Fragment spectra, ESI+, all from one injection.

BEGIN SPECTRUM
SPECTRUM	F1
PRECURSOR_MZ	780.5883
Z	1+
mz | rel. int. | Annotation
389.2203 | 39 | 
392.2122 | 100 | 
420.2488 | 14 | C20H39NO6P+
639.5206 | 4 | 
721.5712 | 6 | 
745.5363 | 5 | 
762.5193 | 14 | 
END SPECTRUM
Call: Ion formula probably C45H83NO7P+. This scan alone may not settle the call. RT 22.9 min.

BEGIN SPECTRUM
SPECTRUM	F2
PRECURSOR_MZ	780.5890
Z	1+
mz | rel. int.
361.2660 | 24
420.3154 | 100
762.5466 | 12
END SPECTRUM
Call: Ion formula probably C45H83NO7P+. RT 23.0 min.

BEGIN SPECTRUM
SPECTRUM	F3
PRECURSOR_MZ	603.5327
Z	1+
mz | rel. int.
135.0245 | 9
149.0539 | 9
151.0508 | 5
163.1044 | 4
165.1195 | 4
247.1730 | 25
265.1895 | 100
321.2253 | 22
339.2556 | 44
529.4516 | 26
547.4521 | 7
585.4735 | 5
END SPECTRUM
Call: Ion formula C39H71O4+; adduct and structure open. This scan alone may not settle the call. Much of the strong signal is not assigned to this ion. RT 23.3 min.

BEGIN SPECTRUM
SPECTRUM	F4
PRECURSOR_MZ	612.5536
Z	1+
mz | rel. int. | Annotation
95.0851 | 21 | C7H11+
111.1165 | 10 | C8H15+
154.9917 | 9 | 
264.2683 | 42 | C18H34N+
313.2735 | 100 | C19H37O3+
321.1644 | 9 | 
331.4087 | 10 | 
339.2892 | 97 | C21H39O3+
382.0994 | 9 | 
390.3693 | 20 | 
480.9696 | 9 | 
521.5449 | 9 | 
560.3500 | 10 | 
577.5153 | 41 | 
END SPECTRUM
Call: Ion formula C37H74NO5+; adduct and structure open. This scan alone may not settle the call. RT 23.3 min.

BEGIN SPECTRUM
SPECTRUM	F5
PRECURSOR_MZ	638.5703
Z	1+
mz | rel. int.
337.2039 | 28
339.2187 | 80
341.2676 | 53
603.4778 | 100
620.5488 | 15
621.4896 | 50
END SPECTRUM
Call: Ion formula probably C39H76NO5+. Much of the strong signal is not assigned to this ion. RT 23.4 min.

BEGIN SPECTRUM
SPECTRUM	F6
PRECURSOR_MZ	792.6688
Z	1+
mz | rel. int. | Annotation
264.1824 | 57 | 
600.5135 | 5 | 
611.9131 | 5 | 
612.5310 | 100 | 
614.5189 | 16 | 
630.5280 | 28 | C36H72NO7+
667.5472 | 7 | C40H75O7+
END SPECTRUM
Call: Probably HexCer 42:2;O2, C48H91NO8, as [M+H-H2O]+. This scan alone may not settle the call. RT 23.5 min.

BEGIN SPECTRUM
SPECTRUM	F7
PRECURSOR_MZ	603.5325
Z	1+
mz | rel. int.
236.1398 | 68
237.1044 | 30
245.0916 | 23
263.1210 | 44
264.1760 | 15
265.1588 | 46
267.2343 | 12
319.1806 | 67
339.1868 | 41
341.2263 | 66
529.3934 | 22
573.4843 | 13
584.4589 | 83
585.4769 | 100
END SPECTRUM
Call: Ion formula C39H71O4+; adduct and structure open. This scan alone may not settle the call. Much of the strong signal is not assigned to this ion. RT 23.5 min.

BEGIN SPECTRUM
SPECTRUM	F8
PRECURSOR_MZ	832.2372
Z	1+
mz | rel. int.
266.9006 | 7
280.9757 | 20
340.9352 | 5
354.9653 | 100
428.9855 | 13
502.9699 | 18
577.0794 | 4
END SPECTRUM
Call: Likely siloxane background ion. This scan alone may not settle the call. RT 23.5 min.

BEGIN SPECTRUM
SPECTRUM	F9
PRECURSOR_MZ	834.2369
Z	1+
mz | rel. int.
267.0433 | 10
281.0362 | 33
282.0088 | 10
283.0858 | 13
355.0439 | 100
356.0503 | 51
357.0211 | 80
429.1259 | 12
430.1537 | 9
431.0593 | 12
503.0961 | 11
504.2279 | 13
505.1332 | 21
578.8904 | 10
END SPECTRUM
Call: Likely siloxane background ion. This scan alone may not settle the call. RT 23.5 min.

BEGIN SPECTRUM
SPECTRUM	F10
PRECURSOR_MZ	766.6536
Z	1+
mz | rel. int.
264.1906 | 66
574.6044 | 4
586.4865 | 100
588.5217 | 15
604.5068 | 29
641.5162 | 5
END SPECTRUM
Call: Ion formula C46H88NO7+; adduct and structure open. This scan alone may not settle the call. RT 23.6 min.

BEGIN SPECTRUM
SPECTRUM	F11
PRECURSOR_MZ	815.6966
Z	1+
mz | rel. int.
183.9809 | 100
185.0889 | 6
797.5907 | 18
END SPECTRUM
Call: Ion formula probably C47H96N2O6P+. This scan alone may not settle the call. RT 23.7 min.

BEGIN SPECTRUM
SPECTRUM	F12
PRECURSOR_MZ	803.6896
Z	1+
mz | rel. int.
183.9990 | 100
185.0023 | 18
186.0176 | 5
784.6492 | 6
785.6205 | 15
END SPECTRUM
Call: Ion formula probably C46H94N2O6P+. What was isolated is the M+2 isotope of that ion. RT 23.9 min.

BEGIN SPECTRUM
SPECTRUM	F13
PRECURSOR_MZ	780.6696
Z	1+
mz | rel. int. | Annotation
250.2437 | 6 | 
264.2488 | 63 | 
588.5796 | 5 | 
599.9737 | 7 | 
600.6190 | 100 | 
602.6288 | 18 | 
618.5986 | 30 | C44H76N+
END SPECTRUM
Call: Ion C47H90NO7+, likely [M+H-H2O]+ of C47H91NO8; structure open. Likely class: Sphingolipids. This scan alone may not settle the call. RT 24.0 min.

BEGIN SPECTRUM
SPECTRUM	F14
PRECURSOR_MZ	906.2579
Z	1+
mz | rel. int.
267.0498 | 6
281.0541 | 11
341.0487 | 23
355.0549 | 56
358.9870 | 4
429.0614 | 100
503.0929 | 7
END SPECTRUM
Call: Likely siloxane background ion. This scan alone may not settle the call. RT 24.0 min.

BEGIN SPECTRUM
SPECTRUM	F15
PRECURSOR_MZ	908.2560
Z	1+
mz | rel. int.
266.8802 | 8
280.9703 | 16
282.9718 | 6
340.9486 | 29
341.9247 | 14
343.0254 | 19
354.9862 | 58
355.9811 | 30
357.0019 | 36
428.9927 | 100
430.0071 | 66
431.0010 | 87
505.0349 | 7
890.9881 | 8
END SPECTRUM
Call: Likely siloxane background ion. This scan alone may not settle the call. RT 24.0 min.

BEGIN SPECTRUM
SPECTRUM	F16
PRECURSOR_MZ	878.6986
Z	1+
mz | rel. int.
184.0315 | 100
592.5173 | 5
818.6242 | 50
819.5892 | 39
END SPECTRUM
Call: Ion C52H97NO7P+, likely [M+H]+ of C52H96NO7P; structure open. This scan alone may not settle the call. RT 24.0 min.

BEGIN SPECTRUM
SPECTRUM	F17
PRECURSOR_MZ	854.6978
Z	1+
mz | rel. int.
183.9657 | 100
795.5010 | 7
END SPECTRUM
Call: Ion formula probably C50H97NO7P+. This scan alone may not settle the call. RT 24.1 min.

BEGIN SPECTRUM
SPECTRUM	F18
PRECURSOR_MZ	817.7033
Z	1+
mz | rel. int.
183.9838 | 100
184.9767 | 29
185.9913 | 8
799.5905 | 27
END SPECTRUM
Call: Ion formula probably C47H96N2O6P+. What was isolated is the M+2 isotope of that ion. RT 24.2 min.

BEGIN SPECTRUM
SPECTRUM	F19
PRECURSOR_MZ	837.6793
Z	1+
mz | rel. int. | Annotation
146.9818 | 10 | C2H5NaO4P+
654.6155 | 100 | 
778.6082 | 48 | C44H86NNaO6P+ loss of C3H9N
837.6831 | 4 | C47H95N2NaO6P+ (precursor)
END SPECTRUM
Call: Probably SM 42:1;O2, C47H95N2O6P, as [M+Na]+. RT 24.3 min.

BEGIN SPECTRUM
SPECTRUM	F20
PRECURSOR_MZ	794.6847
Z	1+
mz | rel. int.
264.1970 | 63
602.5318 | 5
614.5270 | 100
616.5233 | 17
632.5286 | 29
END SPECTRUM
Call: Ion formula C48H92NO7+; adduct and structure open. This scan alone may not settle the call. Much of the strong signal is not assigned to this ion. RT 24.4 min.

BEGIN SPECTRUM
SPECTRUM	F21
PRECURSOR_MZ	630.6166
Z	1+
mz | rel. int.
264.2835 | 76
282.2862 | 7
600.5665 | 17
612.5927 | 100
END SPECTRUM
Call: Ion formula probably C42H80NO2+. This scan alone may not settle the call. Much of the strong signal is not assigned to this ion. RT 24.4 min.

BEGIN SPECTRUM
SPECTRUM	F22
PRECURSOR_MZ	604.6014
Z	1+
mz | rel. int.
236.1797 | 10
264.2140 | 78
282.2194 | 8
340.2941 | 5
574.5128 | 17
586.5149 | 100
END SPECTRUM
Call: Ion formula probably C40H78NO2+. This scan alone may not settle the call. Much of the strong signal is not assigned to this ion. RT 24.4 min.

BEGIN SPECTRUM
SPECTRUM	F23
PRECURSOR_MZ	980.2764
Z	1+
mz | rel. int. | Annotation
221.0475 | 4 | 
249.0137 | 5 | 
265.0688 | 5 | C11H14NaO6+
266.9448 | 10 | 
281.0159 | 72 | C11H7NO8+•
299.0086 | 11 | C4H11O15+
325.0991 | 7 | 
341.0232 | 36 | 
355.0579 | 54 | C20H12NaO5+
358.9908 | 6 | 
414.9852 | 11 | 
429.0656 | 100 | 
503.0399 | 76 | 
963.2139 | 5 | 
END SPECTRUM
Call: Ion C45H51NNaO22+, likely [M+Na]+ of C45H51NO22; structure open. This scan alone may not settle the call. RT 24.5 min.

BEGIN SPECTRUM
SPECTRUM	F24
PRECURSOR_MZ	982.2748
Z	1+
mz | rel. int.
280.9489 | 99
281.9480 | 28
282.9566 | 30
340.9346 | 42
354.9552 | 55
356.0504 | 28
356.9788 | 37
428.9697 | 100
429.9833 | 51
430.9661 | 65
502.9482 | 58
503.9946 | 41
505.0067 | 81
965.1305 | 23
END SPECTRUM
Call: Likely siloxane background ion. This scan alone may not settle the call. RT 24.5 min.

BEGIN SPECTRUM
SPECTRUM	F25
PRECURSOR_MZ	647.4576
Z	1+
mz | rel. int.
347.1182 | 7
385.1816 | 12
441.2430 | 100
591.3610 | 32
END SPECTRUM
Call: Ion formula C42H64O3P+; adduct and structure open. This scan alone may not settle the call. RT 24.5 min.

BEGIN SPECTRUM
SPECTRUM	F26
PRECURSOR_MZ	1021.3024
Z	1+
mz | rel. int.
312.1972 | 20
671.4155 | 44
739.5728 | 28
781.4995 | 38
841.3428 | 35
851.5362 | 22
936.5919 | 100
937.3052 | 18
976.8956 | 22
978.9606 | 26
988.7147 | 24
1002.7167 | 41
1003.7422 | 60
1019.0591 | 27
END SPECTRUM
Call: Ion formula probably C47H54N2NaO22+. Another ion of the same compound would help confirm this. Much of the strong signal is not assigned to this ion. RT 24.5 min.

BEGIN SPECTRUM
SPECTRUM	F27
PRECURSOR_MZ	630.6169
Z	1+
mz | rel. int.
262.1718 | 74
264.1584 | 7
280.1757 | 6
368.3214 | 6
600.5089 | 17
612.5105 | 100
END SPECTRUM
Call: Ion formula C42H80NO2+; adduct and structure open. This scan alone may not settle the call. Much of the strong signal is not assigned to this ion. RT 24.6 min.

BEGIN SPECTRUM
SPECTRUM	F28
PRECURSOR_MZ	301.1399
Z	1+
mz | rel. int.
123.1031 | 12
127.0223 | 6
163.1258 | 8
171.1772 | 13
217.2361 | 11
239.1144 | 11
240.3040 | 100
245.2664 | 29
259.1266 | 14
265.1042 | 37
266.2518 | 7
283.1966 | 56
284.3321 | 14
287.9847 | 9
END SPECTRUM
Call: Ion formula probably C16H22NaO4+. This scan alone may not settle the call. RT 24.6 min.

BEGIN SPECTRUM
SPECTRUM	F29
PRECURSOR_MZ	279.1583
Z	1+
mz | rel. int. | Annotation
149.0232 | 100 | C8H5O3+
END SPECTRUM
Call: Ion C16H23O4+, likely [M+H]+ of C16H22O4; structure open. Likely class: Benzene and substituted derivatives. RT 24.8 min.
Ranked candidates for C16H22O4 [M+H]+: Dibutyl phthalate, CCCCOC(=O)c1ccccc1C(=O)OCCCC (27%); Diisobutyl phthalate, CC(C)COC(=O)c1ccccc1C(=O)OCC(C)C (6%); Octyl hydrogen phthalate, CCCCCCCCOC(=O)c1ccccc1C(=O)O (5%); other (62%)

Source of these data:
Organism: Homo sapiens
Mass spectrometer: LTQ Velos ETD
Method: LC-MS/MS lipidomics positive mode
Material: blood plasma
Clinical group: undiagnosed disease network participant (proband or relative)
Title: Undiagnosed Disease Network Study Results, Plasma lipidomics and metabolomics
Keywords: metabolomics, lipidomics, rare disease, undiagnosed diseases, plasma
